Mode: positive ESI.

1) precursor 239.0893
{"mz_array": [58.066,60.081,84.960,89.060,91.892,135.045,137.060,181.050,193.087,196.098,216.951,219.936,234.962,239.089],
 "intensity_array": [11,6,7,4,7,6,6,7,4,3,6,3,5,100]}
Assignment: The ion is C10H16NaO5+. This ion alone may not settle the call. It comes off at 2.7 min.

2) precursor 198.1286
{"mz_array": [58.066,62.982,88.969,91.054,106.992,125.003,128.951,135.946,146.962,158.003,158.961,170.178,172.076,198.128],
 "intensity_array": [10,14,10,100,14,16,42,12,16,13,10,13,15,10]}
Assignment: Tentative composition C14H16N+. Some main peaks are unassigned, so the spectrum may be mixed. It comes off at 2.8 min.

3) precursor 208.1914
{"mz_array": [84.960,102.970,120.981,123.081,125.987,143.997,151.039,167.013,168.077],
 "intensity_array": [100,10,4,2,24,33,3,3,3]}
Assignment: Tentative composition C10H26NO3+. The call may need more than this one scan. Some main peaks are unassigned, so the spectrum may be mixed. It comes off at 2.9 min.

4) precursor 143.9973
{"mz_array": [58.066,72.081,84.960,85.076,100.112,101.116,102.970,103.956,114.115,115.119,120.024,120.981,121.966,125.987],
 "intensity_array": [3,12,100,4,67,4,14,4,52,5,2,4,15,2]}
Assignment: No confident match or formula. It comes off at 2.9 min.

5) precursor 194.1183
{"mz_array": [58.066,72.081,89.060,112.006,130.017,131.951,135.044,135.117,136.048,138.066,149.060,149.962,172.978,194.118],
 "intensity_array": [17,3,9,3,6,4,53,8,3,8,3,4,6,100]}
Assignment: Tentative composition C11H16NO2+. Confidence 0.66. It comes off at 2.9 min.
Annotated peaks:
58.066: C3H8N+
72.081: C4H10N+
135.044: C8H7O2+ (loss of C3H9N)
135.117: C10H15+ (loss of CHNO2)
149.060: C9H9O2+ (loss of C2H7N)
194.118: precursor
Ranked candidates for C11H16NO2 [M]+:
0.39 (3-carboxyphenyl)methyl-trimethylazanium, C[N+](C)(C)Cc1cccc(C(=O)O)c1
0.05 (4-carboxyphenyl)methyl-trimethylazanium, C[N+](C)(C)Cc1ccc(C(=O)O)cc1
0.56 other

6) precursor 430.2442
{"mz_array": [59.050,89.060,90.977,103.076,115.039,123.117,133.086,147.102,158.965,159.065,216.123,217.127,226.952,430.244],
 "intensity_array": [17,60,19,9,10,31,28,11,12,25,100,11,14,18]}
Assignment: [M+H]+ of C21H35NO8; best candidate, uncertain: COC(=O)CCC(=O)OCCN1C(C)(C)CC(OC(=O)CCC(=O)OC)CC1(C)C. Confidence 0.66. It comes off at 2.9 min.
Annotated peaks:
59.050: C3H7O+
89.060: C4H9O2+
103.076: C5H11O2+
115.039: C5H7O3+
123.117: C9H15+
133.086: C6H13O3+
147.102: C7H15O3+
159.065: C7H11O4+
216.123: C10H18NO4+
430.244: precursor
Ranked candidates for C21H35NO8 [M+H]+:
0.66 COC(=O)CCC(=O)OCCN1C(C)(C)CC(OC(=O)CCC(=O)OC)CC1(C)C
0.34 other

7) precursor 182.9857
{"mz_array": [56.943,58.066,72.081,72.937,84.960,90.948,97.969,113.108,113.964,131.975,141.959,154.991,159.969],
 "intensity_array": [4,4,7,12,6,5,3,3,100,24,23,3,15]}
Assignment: Likely inorganic or metal-containing ion. Confidence 0.80. It comes off at 2.9 min.

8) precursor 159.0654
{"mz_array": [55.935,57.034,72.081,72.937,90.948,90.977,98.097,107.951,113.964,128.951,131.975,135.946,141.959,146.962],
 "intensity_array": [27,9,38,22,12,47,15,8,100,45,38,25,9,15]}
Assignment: The ion is C7H11O4+. A better scan would help confirm this. Some main peaks are unassigned, so the spectrum may be mixed. It comes off at 2.9 min.

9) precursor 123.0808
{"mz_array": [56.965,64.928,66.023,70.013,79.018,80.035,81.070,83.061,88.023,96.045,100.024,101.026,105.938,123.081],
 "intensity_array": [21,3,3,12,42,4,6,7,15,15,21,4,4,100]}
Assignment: Ion C8H11O+, likely [M+H]+ of C8H10O; structure open. It comes off at 3.0 min.

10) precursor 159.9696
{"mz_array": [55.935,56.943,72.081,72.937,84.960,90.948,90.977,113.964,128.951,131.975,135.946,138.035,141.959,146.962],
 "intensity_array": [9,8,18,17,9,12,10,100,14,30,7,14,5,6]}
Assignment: Likely inorganic or metal-containing ion. Confidence 0.80. It comes off at 3.0 min.

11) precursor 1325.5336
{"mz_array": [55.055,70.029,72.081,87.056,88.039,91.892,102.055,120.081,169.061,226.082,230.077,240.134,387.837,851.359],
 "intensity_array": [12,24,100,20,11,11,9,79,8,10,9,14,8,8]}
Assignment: Low-mass fragments fit 169.061 C7H9N2O3+, 120.081 C8H10N+, 102.055 C4H8NO2+, 88.039 C3H6NO2+, 87.056 C3H7N2O+, 72.081 C4H10N+, 70.029 C3H4NO+, 55.055 C4H7+. It comes off at 3.0 min.

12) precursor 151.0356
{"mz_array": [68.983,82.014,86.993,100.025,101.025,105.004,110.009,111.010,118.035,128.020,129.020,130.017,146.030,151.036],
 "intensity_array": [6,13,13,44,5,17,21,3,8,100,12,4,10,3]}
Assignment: Probably not a sample metabolite as such: magnesium adduct ion, MgC5H7N2O2+. Confidence 0.79. It comes off at 3.0 min.

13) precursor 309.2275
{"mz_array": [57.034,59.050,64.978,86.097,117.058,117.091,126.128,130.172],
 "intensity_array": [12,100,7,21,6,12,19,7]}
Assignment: Low-mass fragments fit 126.128 C8H16N+, 117.091 C6H13O2+, 86.097 C5H12N+, 59.050 C3H7O+, 57.034 C3H5O+. It comes off at 3.1 min.

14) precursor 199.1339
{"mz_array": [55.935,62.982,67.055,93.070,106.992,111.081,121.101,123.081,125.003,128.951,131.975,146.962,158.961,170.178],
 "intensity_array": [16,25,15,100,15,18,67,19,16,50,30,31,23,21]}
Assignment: Ion C11H19O3+, likely [M+H]+ of C11H18O3; structure open. It comes off at 3.1 min.

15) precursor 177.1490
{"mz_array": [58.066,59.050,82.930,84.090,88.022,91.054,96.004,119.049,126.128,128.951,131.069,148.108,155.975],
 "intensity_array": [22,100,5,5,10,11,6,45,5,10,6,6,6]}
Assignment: Ion C9H21O3+, likely [M+H]+ of C9H20O3; structure open. Confidence 0.80. It comes off at 3.1 min.
Annotated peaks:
59.050: C3H7O+
Ranked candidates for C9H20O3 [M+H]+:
0.21 1-(1-propoxypropan-2-yloxy)propan-2-ol, CCCOCC(C)OCC(C)O
0.79 other

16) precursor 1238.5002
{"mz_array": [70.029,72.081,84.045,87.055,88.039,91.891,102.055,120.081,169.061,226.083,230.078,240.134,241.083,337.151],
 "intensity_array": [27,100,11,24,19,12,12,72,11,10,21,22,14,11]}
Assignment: Low-mass fragments fit 169.061 C7H9N2O3+, 120.081 C8H10N+, 102.055 C4H8NO2+, 88.039 C3H6NO2+, 87.055 C3H7N2O+, 84.045 C4H6NO+, 72.081 C4H10N+, 70.029 C3H4NO+. It comes off at 3.2 min.

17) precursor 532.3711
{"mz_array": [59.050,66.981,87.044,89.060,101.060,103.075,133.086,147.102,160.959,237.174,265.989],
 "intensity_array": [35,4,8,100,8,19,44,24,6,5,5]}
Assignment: Ion C24H54NO11+, likely [M+NH4]+ of C24H50O11; structure open. Confidence 0.89. It comes off at 3.2 min.
Annotated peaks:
59.050: C3H7O+
87.044: C4H7O2+
89.060: C4H9O2+
101.060: C5H9O2+
103.075: C5H11O2+
133.086: C6H13O3+
147.102: C7H15O3+
Ranked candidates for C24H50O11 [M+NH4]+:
0.17 COCCOCCOCCOCCOCCOCCOCCOCCOCCOCCOC(C)C
0.83 other

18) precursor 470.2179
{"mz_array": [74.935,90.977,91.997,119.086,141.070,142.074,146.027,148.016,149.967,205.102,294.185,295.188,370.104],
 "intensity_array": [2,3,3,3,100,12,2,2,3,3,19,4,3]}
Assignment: Losses from the precursor: C6H8O6 to 294.185. Low-mass fragments fit 141.070 C11H9+. It comes off at 3.2 min.

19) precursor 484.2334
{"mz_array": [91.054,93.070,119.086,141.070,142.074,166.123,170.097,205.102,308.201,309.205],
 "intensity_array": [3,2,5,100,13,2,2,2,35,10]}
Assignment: [M+H]+ of C27H33NO7; a weak lead is CN(CC=CC#CC(C)(C)COC1OC(C(=O)O)C(O)C(O)C1O)Cc1cccc2ccccc12 or something close to it. Confidence 0.64. It comes off at 3.2 min.
Annotated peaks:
119.086: C9H11+
141.070: C11H9+
308.201: C21H26NO+
Ranked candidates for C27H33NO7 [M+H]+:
0.64 CN(CC=CC#CC(C)(C)COC1OC(C(=O)O)C(O)C(O)C1O)Cc1cccc2ccccc12
0.36 other

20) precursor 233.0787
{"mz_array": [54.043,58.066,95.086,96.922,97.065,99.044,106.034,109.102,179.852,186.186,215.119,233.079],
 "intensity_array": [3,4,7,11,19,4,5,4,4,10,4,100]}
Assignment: The ion is C11H14NaO4+. A better scan would help confirm this. It comes off at 3.2 min.

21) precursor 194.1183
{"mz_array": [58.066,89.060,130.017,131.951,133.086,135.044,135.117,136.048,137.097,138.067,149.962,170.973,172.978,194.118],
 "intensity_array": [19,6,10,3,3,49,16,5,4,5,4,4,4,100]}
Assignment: Tentative composition C11H16NO2+. Confidence 0.62. It comes off at 3.2 min.
Annotated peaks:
58.066: C3H8N+
135.044: C8H7O2+ (loss of C3H9N)
135.117: C10H15+ (loss of CHNO2)
137.097: C9H13O+ (loss of C2H3NO)
194.118: precursor
Ranked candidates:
0.34 (3-carboxyphenyl)methyl-trimethylazanium, C[N+](C)(C)Cc1cccc(C(=O)O)c1 as [M]+
0.12 (4-carboxyphenyl)methyl-trimethylazanium, C[N+](C)(C)Cc1ccc(C(=O)O)cc1 as [M]+
0.05 1,3-Benzodioxolylbutanamine, CCC(N)Cc1ccc2c(c1)OCO2 as [M+H]+
0.49 other

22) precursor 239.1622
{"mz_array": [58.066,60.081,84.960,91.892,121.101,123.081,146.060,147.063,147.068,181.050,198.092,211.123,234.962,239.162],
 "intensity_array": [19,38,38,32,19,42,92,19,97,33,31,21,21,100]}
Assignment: The ion is C12H24NaO3+. This ion alone may not settle the call. It comes off at 3.2 min.

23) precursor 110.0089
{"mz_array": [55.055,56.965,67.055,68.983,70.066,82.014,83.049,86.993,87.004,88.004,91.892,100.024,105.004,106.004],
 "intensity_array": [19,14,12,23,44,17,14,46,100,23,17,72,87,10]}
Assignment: Probably not a sample metabolite as such: magnesium adduct ion, MgC3H4NO2+. Confidence 0.78. It comes off at 3.2 min.

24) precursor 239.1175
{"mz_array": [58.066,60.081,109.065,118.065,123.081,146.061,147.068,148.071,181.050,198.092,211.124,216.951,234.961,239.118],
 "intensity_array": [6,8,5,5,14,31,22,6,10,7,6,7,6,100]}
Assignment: Ion C15H15N2O+, likely [M+H]+ of C15H14N2O; structure open. A better scan would help confirm this. Confidence 0.81. It comes off at 3.3 min.
Annotated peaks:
58.066: C3H8N+
109.065: C7H9O+
118.065: C8H8N+
123.081: C8H11O+
146.061: C9H8NO+ (loss of C6H7N)
147.068: C9H9NO+•
198.092: C13H12NO+ (loss of C2H3N)
211.124: C14H15N2+ (loss of CO)
239.118: precursor
Ranked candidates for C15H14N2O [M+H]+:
0.11 Semaxanib, Cc1cc(C)c(C=C2C(O)=Nc3ccccc32)[nH]1
0.89 other

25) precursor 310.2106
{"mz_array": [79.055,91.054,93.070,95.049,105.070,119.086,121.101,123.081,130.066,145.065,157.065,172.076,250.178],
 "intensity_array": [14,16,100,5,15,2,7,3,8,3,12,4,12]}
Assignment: Low-mass fragments fit 105.070 C8H9+, 95.049 C6H7O+, 93.070 C7H9+, 91.054 C7H7+, 79.055 C6H7+. It comes off at 3.3 min.

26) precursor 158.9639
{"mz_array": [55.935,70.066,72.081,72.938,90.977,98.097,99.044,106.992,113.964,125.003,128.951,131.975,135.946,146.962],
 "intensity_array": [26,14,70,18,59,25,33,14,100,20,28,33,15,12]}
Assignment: Likely inorganic or metal-containing ion. A better scan would help confirm this. Confidence 0.58. It comes off at 3.3 min.

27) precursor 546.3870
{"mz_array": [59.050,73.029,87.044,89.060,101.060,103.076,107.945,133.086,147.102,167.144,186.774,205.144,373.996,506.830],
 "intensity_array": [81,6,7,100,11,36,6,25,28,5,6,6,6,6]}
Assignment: Tentative composition C25H56NO11+. Confidence 0.61. It comes off at 3.3 min.
Annotated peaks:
59.050: C3H7O+
73.029: C3H5O2+
87.044: C4H7O2+
89.060: C4H9O2+
101.060: C5H9O2+
103.076: C5H11O2+
133.086: C6H13O3+
147.102: C7H15O3+
167.144: C11H19O+
205.144: C10H21O4+
Ranked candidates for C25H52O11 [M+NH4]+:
0.24 CCCCOCCOCCOCCOCCOCCOCCOCCOCCOCCOCCOC
0.76 other

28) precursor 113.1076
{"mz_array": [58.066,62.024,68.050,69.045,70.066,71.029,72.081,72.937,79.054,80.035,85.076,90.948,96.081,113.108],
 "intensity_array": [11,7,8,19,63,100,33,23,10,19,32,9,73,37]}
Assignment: The ion is C6H13N2+. Confidence 1.00. It comes off at 3.3 min.
Annotated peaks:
58.066: C3H8N+ (loss of C3H5N)
68.050: C4H6N+ (loss of C2H7N)
69.045: C3H5N2+ (loss of C3H8)
70.066: C4H8N+ (loss of C2H5N)
72.081: C4H10N+ (loss of C2H3N)
85.076: C4H9N2+ (loss of C2H4)
96.081: C6H10N+ (loss of NH3)
113.108: precursor

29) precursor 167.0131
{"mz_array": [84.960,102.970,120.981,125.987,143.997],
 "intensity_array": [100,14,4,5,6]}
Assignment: Likely inorganic or metal-containing ion. Confidence 0.80. It comes off at 3.4 min.

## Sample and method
Species: Homo sapiens
Mass spectrometer: Q Exactive
This injection: material: serum
Data set: U19 T1000 Serum Untargeted Metabolomics
MassIVE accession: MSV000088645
